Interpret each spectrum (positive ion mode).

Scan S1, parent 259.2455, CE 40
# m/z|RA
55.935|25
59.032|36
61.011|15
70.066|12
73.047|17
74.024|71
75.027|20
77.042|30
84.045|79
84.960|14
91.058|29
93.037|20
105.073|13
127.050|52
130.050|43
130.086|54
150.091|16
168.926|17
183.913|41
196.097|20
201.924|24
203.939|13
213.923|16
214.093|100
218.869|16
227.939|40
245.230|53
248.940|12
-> No annotation. The spectrum may be mixed. RT 4.7 min.

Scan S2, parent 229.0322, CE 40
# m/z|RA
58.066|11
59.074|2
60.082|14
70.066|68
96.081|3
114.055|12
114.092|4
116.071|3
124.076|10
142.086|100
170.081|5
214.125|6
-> No annotation. The spectrum may be mixed. RT 4.7 min.

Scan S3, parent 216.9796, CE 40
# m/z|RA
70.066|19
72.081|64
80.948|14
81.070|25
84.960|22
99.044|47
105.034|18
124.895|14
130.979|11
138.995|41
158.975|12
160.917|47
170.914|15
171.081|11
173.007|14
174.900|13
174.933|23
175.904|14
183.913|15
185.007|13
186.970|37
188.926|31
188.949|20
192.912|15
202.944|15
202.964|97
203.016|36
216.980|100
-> Likely inorganic or metal-containing ion. A better scan would help confirm this. The spectrum may be mixed. RT 4.6 min.

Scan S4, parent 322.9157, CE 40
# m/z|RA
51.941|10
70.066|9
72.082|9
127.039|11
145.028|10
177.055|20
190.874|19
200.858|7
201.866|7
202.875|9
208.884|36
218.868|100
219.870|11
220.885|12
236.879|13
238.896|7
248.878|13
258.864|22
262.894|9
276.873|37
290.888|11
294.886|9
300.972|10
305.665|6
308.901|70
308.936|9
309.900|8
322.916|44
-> Likely inorganic or metal-containing ion. RT 4.7 min.

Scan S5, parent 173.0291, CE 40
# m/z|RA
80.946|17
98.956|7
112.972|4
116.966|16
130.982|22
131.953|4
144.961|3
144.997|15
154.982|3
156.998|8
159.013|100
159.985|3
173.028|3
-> Reads as magnesium adduct ion (MgC4H6N4ONa+). RT 4.7 min.

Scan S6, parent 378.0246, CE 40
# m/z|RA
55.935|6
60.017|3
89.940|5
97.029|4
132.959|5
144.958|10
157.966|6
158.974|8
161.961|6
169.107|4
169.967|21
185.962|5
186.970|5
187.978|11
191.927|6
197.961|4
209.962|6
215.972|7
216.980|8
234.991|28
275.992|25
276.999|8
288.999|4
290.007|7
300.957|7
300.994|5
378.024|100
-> Likely inorganic or metal-containing ion. RT 4.7 min.

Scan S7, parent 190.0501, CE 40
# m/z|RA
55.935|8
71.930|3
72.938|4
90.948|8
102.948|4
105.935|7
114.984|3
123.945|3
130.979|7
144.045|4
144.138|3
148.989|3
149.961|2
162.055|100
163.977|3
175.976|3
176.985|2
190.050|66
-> Composition C10H8NO3+; not identified further. A better scan would help confirm this. The spectrum may be mixed. RT 4.7 min.
Chance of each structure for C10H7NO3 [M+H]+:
- 23% Kynurenic acid, O=C(O)c1cc(=O)c2ccccc2[nH]1
- 7% 8-hydroxy-2-quinolinecarboxylic acid, O=C(O)c1ccc2cccc(O)c2n1
- 3% (4-oxo-1H-quinolin-2-yl) formate, O=COc1cc(=O)c2ccccc2[nH]1
- 67% not listed
Peak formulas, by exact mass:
- 190.050: C10H8NO3+ (precursor)
- 162.055: C9H8NO2+

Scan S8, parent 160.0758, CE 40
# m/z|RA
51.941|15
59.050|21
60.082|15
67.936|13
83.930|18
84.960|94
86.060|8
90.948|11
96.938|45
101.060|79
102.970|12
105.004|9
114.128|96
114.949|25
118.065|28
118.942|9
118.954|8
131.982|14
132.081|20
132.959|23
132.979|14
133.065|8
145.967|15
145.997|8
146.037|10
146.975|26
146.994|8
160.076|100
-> Ion formula probably C10H10NO+. Possibly formed in the source. Some main peaks are unassigned, so the spectrum may be mixed. The spectrum may be mixed. RT 4.7 min.

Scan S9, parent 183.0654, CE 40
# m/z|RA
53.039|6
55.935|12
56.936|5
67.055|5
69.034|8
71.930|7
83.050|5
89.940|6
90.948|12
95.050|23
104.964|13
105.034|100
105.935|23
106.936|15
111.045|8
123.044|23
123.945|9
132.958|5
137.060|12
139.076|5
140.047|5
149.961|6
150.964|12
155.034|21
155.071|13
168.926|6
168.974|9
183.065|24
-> Ion formula probably C9H11O4+. The spectrum may be mixed. RT 4.6 min.
Peak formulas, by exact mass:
- 183.065: C9H11O4+ (precursor)
- 155.071: C8H11O3+
- 155.034: C7H7O4+
- 139.076: C8H11O2+
- 137.060: C8H9O2+
- 123.044: C7H7O2+
- 111.045: C6H7O2+
- 105.034: C7H5O+
- 95.050: C6H7O+
- 83.050: C5H7O+
- 69.034: C4H5O+
- 67.055: C5H7+
- 53.039: C4H5+

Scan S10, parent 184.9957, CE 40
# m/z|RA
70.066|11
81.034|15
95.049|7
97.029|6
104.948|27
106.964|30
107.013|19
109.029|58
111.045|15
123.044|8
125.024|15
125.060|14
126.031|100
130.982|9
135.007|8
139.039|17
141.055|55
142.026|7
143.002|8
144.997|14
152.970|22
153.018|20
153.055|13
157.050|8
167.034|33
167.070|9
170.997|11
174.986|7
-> No annotation. The spectrum may be mixed. RT 4.7 min.

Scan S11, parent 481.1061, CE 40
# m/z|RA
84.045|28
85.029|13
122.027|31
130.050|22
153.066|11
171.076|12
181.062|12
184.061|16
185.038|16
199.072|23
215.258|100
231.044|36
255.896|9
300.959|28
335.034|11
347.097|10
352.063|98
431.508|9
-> By mass alone: 171.076 C7H11N2O3+, 153.066 C7H9N2O2+, 130.050 C5H8NO3+, 85.029 C4H5O2+, 84.045 C4H6NO+. RT 4.7 min.

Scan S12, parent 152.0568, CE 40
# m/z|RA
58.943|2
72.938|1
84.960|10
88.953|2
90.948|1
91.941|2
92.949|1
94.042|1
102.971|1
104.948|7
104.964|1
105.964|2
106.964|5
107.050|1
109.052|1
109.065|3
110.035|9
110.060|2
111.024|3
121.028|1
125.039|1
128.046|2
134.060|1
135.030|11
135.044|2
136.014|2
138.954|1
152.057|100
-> Composition C5H6N5O+; not identified further. RT 4.7 min.

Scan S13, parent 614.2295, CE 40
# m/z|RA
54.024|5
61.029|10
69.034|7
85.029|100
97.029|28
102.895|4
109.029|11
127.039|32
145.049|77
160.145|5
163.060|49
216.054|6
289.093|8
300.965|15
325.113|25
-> [M+NH4]+ of C24H36O17; a weak lead is OCC1OC(OC2C(CO)OC(OC3C(CO)OC(Oc4ccc(O)cc4)C(O)C3O)C(O)C2O)C(O)C(O)C1O or something close to it. RT 4.7 min.
Chance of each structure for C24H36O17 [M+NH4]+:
- 10% OCC1OC(OC2C(CO)OC(OC3C(CO)OC(Oc4ccc(O)cc4)C(O)C3O)C(O)C2O)C(O)C(O)C1O
- 3% OCC1OC(OCC2OC(OCC3OC(Oc4ccc(O)cc4)C(O)C(O)C3O)C(O)C(O)C2O)C(O)C(O)C1O
- 87% not listed
Peak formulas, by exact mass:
- 325.113: C12H21O10+
- 289.093: C12H17O8+
- 163.060: C6H11O5+
- 145.049: C6H9O4+
- 127.039: C6H7O3+
- 109.029: C6H5O2+
- 97.029: C5H5O2+
- 85.029: C4H5O2+
- 69.034: C4H5O+
- 61.029: C2H5O2+

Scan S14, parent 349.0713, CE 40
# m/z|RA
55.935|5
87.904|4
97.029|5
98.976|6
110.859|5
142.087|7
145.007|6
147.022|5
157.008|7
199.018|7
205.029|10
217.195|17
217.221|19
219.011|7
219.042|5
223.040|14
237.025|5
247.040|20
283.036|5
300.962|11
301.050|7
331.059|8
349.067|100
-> By mass alone: 142.087 C7H12NO2+, 97.029 C5H5O2+. RT 4.7 min.

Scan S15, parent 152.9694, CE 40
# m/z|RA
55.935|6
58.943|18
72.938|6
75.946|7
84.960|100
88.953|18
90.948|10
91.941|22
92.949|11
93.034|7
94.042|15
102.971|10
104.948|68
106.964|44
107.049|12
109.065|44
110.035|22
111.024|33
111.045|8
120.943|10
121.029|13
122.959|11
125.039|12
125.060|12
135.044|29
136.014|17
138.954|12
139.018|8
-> Likely inorganic or metal-containing ion. The spectrum may be mixed. RT 4.7 min.

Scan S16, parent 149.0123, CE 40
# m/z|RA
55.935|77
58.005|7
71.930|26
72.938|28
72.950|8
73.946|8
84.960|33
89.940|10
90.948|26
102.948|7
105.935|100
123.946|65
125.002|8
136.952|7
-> Likely inorganic or metal-containing ion. RT 4.7 min.

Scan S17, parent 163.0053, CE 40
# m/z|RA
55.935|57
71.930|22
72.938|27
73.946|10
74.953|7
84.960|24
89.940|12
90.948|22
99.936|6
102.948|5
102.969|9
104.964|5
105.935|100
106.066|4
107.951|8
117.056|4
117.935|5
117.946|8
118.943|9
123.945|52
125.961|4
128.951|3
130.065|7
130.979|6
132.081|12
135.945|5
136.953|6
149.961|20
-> Likely inorganic or metal-containing ion. The spectrum may be mixed. RT 4.7 min.

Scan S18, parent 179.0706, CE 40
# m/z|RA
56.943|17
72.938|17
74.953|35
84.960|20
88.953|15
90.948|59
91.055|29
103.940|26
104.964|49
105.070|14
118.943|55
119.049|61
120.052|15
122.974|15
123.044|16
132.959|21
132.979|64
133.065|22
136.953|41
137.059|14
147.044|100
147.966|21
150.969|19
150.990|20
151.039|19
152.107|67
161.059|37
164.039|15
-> Mass differences fit H2O to 161.059, CH4O to 147.044, C2H4O2 to 119.049. By mass alone: 123.044 C7H7O2+, 105.070 C8H9+, 91.055 C7H7+. The spectrum may be mixed. RT 4.7 min.

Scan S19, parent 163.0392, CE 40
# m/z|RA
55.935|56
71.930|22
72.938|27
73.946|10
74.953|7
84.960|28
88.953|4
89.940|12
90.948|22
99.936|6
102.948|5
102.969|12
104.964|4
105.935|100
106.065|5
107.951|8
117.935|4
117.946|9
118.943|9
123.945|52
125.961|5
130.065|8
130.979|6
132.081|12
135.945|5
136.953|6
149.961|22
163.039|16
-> Likely inorganic or metal-containing ion. The spectrum may be mixed. RT 4.7 min.

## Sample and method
Organism: Triticum aestivum
MS platform: Thermo Q Exactive HF-X Orbitrap
Run details: method: positive polarity, C18; extract: 80% methanol; strain: Zhengmai 7698; material: grain; cultivar: ZM7698; chromatography: Reversed phase; Thermo Hypersil GOLD C18 (100 x 2.1mm, 1.9um)
Study: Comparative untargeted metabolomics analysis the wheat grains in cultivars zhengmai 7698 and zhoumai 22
